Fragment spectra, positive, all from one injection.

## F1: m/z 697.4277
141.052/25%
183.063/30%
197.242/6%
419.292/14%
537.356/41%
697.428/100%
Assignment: Tentative composition C39H62NaO9+. Retention 503 s.
Annotated peaks: 697.428: C39H62NaO9+ precursor; 419.292: C27H40NaO2+; 183.063: C7H12NaO4+; 141.052: C5H10NaO3+

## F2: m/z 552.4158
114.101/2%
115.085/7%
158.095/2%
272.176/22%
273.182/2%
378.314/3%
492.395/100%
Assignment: Tentative composition C34H54N3O3+. Retention 507 s.
Annotated peaks: 492.395: C32H50N3O+ loss of C2H4O2; 272.176: C16H22N3O+

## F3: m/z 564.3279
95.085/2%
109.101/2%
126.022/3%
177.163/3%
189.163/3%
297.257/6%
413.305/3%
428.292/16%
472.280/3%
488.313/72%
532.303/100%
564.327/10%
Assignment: Precursor loses CH4O to 532.303. Tentative formulas, best first: C27H51NO9P+ 0.32; C29H46N3O8+ 0.32. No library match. Retention 482 s.

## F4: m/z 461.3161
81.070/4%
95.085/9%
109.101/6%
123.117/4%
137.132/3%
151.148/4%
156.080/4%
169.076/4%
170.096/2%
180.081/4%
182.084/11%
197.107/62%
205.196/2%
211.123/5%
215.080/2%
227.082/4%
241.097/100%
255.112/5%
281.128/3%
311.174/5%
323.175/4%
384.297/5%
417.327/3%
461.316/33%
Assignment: Tentative composition C30H41N2O2+. Retention 496 s.
Annotated peaks: 461.316: C30H41N2O2+ precursor; 323.175: C20H23N2O2+ loss of C10H18; 311.174: C19H23N2O2+ loss of C11H18; 255.112: C15H15N2O2+; 241.097: C14H13N2O2+; 211.123: C14H15N2+; 197.107: C13H13N2+; 182.084: C12H10N2+•; 169.076: C11H9N2+; 156.080: C11H10N+; 109.101: C8H13+; 95.085: C7H11+

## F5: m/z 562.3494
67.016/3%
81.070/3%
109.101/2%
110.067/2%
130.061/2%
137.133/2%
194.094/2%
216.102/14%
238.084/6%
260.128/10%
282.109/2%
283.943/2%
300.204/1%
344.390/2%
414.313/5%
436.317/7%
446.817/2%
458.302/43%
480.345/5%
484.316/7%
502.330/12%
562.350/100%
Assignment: Ion C33H49NNaO5+, likely [M+Na]+ of C33H49NO5; structure open. Another ion of the same compound would help confirm this. Retention 483 s.
Annotated peaks: 562.350: C33H49NNaO5+ precursor; 484.316: C31H43NNaO2+ loss of C2H6O3; 458.302: C29H41NNaO2+ loss of C4H8O3; 436.317: C27H43NNaO2+ loss of C6H6O3; 414.313: C28H41NNa+ loss of C5H8O5; 282.109: C15H17NNaO3+; 260.128: C15H18NO3+; 238.084: C13H13NNaO2+; 216.102: C13H14NO2+; 194.094: C12H13NNa+; 81.070: C6H9+; 67.016: C2H4NaO+

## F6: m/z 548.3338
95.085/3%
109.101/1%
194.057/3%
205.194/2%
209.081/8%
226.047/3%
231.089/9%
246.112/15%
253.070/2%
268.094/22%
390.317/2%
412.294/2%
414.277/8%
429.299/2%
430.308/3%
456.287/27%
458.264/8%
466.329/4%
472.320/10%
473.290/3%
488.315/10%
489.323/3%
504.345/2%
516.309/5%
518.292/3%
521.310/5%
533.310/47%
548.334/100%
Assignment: Ion C32H47NNaO5+, likely [M+Na]+ of C32H47NO5; structure open. Another ion of the same compound would help confirm this. Retention 509 s.
Annotated peaks: 548.334: C32H47NNaO5+ precursor; 533.310: C31H44NNaO5+•; 516.309: C31H43NNaO4+ loss of CH4O; 458.264: C28H37NNaO3+ loss of C4H10O2; 456.287: C29H39NNaO2+ loss of C3H8O3; 429.299: C27H41O4+ loss of C5H6NNaO; 268.094: C14H15NNaO3+; 246.112: C14H16NO3+; 231.089: C13H13NO3+•; 226.047: C11H9NNaO3+; 209.081: C11H13O4+; 205.194: C15H25+; 194.057: C11H9NNaO+; 95.085: C7H11+

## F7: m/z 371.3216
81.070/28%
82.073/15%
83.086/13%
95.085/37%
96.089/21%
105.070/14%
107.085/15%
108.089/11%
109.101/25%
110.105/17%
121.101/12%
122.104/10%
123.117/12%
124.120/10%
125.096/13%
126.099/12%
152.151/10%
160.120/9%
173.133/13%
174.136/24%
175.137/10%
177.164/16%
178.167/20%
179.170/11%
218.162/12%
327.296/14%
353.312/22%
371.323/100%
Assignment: Low-mass fragments fit 125.096 C8H13O+, 109.101 C8H13+, 107.085 C8H11+, 105.070 C8H9+, 95.085 C7H11+, 83.086 C6H11+, 81.070 C6H9+. No formula scored well. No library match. Retention 497 s.

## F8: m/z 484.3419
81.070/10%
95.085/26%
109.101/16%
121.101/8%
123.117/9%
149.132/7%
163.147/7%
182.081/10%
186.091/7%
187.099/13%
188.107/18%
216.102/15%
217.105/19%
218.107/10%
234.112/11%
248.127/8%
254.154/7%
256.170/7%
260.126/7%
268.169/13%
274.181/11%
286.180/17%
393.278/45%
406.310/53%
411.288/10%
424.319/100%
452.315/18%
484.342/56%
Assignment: Ion C30H46NO4+, likely [M+H]+ of C30H45NO4; structure open. Retention 493 s.
Annotated peaks: 484.342: C30H46NO4+ precursor; 452.315: C29H42NO3+ loss of CH4O; 424.319: C28H42NO2+ loss of C2H4O2; 411.288: C27H39O3+ loss of C3H7NO; 406.310: C28H40NO+ loss of C2H6O3; 393.278: C27H37O2+ loss of C3H9NO2; 286.180: C18H24NO2+ loss of C12H22O2; 274.181: C17H24NO2+; 268.169: C18H22NO+; 256.170: C17H22NO+; 254.154: C17H20NO+; 248.127: C14H18NO3+; 234.112: C13H16NO3+; 216.102: C13H14NO2+; 188.107: C12H14NO+; 187.099: C12H13NO+•; 186.091: C12H12NO+; 182.081: C9H12NO3+; 163.147: C12H19+; 149.132: C11H17+; 109.101: C8H13+; 95.085: C7H11+; 81.070: C6H9+

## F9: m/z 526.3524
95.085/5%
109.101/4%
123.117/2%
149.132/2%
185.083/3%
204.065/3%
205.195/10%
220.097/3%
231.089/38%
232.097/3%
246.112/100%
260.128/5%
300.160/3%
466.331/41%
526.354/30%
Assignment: Ion C32H48NO5+, likely [M+H]+ of C32H47NO5; structure open. Retention 508 s.
Annotated peaks: 526.354: C32H48NO5+ precursor; 466.331: C30H44NO3+ loss of C2H4O2; 260.128: C15H18NO3+; 246.112: C14H16NO3+; 231.089: C13H13NO3+•; 205.195: C15H25+; 95.085: C7H11+

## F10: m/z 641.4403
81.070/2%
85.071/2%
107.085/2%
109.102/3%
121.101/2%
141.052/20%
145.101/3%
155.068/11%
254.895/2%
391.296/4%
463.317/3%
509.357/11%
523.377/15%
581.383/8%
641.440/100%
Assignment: Low-mass fragments fit 145.101 C11H13+, 109.102 C8H13+, 107.085 C8H11+, 81.070 C6H9+. No formula scored well. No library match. Retention 505 s.

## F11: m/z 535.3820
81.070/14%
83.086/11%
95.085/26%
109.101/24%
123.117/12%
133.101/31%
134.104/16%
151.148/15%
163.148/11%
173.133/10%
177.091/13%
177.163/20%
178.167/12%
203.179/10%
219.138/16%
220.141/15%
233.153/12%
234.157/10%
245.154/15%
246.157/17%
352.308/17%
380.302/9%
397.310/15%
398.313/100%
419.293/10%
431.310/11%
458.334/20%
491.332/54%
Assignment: Ion formula C31H52NO6+; adduct and structure open. What was isolated is the M+1 isotope of that ion. Retention 497 s.

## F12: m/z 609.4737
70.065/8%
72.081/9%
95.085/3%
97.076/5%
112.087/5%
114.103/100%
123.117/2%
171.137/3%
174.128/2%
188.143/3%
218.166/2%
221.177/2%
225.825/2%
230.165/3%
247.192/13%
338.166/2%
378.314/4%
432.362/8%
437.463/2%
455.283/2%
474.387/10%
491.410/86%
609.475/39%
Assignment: Low-mass fragments fit 114.103 C5H12N3+, 112.087 C5H10N3+, 72.081 C4H10N+, 70.065 C4H8N+. Tentative formulas, best first: C37H61N4O3+ 0.11. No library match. Retention 491 s.

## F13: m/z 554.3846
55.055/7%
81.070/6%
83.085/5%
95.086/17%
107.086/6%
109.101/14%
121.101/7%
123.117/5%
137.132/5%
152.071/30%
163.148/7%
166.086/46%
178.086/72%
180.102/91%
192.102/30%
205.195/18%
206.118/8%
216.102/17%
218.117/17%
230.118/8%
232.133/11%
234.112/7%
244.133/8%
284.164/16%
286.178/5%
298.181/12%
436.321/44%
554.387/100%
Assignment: Tentative formulas, best first: C34H52NO5+ 0.54. Assuming C34H52NO5+: assigned ions: 436.321 C29H42NO2+, 298.181 C19H24NO2+, 284.164 C18H22NO2+, 244.133 C15H18NO2+, 234.112 C13H16NO3+, 232.133 C14H18NO2+, 230.118 C14H16NO2+, 218.117 C13H16NO2+, 216.102 C13H14NO2+, 206.118 C12H16NO2+, 205.195 C15H25+, 192.102 C11H14NO2+, 180.102 C10H14NO2+, 178.086 C10H12NO2+, 166.086 C9H12NO2+, 163.148 C12H19+, 152.071 C8H10NO2+, 137.132 C10H17+, 109.101 C8H13+, 107.086 C8H11+, 95.086 C7H11+, 83.085 C6H11+, 81.070 C6H9+, 55.055 C4H7+. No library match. Retention 494 s.

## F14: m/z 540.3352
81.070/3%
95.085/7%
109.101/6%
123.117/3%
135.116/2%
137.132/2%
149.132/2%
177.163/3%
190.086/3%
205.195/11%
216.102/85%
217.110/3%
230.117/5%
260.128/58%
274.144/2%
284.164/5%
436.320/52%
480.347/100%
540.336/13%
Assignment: Low-mass fragments fit 109.101 C8H13+, 95.085 C7H11+. No formula scored well. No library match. Retention 483 s.

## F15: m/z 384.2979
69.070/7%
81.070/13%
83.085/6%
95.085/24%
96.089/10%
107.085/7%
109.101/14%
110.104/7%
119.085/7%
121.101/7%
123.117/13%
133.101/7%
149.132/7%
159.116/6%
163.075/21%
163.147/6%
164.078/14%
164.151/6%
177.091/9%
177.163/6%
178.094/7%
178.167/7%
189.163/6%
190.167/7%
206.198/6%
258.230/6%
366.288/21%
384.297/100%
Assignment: Tentative composition C26H39O2+. What was isolated is the M+1 isotope of that ion. Retention 485 s.

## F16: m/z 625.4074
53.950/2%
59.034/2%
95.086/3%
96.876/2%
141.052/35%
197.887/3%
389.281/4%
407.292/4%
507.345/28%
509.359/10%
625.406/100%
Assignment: Ion C36H58NaO7+, likely [M+Na]+ of C36H58O7; structure open. Likely class: Prenol lipids. Retention 494 s.
Annotated peaks: 625.406: C36H58NaO7+ precursor; 509.359: C31H50NaO4+ loss of C5H8O3; 407.292: C26H40NaO2+; 389.281: C26H38NaO+; 141.052: C5H10NaO3+; 95.086: C7H11+
Candidates for C36H58O7 [M+Na]+, with the chance of each: 33% argentinic acid B methyl ester, COC(=O)CCC1(C)C(C(C)(C)O)CC(OC(=O)C(O)C(C)C)C2(C)C3=CCC(C4COC(C=C(C)C)C4)C3(C)CCC12; 67% none of these

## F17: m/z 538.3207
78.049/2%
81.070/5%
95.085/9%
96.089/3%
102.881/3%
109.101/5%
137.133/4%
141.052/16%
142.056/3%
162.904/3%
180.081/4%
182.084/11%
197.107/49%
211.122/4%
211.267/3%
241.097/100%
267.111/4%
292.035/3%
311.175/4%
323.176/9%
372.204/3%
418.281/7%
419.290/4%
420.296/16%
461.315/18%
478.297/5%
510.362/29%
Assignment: Low-mass fragments fit 109.101 C8H13+, 95.085 C7H11+. No formula scored well. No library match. Retention 495 s.

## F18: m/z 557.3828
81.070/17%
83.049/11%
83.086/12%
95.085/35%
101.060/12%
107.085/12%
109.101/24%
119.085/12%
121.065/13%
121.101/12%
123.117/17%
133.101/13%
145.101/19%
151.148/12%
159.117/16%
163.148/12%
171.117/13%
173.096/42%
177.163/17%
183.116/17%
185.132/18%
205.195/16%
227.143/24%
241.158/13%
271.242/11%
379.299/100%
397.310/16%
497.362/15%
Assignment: Ion C34H53O6+, likely [M+H]+ of C34H52O6; structure open. Likely class: Prenol lipids. Retention 485 s.
Annotated peaks: 497.362: C32H49O4+ loss of C2H4O2; 397.310: C27H41O2+ loss of C7H12O4; 379.299: C27H39O+ loss of C7H14O5; 271.242: C20H31+; 241.158: C17H21O+; 227.143: C16H19O+; 205.195: C15H25+; 185.132: C14H17+; 183.116: C14H15+; 177.163: C13H21+; 173.096: C12H13O+; 171.117: C13H15+; 163.148: C12H19+; 159.117: C12H15+; 151.148: C11H19+; 145.101: C11H13+; 121.065: C8H9O+; 119.085: C9H11+; 109.101: C8H13+; 107.085: C8H11+; 101.060: C5H9O2+; 95.085: C7H11+; 83.086: C6H11+; 83.049: C5H7O+; 81.070: C6H9+

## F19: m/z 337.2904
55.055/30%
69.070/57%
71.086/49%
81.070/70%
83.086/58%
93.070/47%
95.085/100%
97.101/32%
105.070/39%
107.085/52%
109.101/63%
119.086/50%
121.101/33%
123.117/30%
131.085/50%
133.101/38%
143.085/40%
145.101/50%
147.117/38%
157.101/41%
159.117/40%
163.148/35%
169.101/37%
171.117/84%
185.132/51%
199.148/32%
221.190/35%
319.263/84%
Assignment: Low-mass fragments fit 171.117 C13H15+, 169.101 C13H13+, 163.148 C12H19+, 159.117 C12H15+, 157.101 C12H13+, 147.117 C11H15+, 145.101 C11H13+, 143.085 C11H11+, 131.085 C10H11+, 119.086 C9H11+, 109.101 C8H13+, 107.085 C8H11+, 105.070 C8H9+, 97.101 C7H13+, 95.085 C7H11+, 93.070 C7H9+, 83.086 C6H11+, 81.070 C6H9+, 71.086 C5H11+, 69.070 C5H9+, 55.055 C4H7+. No formula scored well. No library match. Retention 502 s.

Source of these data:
Source given for the study: environmental samples
Instrument: Q Exactive
Sample: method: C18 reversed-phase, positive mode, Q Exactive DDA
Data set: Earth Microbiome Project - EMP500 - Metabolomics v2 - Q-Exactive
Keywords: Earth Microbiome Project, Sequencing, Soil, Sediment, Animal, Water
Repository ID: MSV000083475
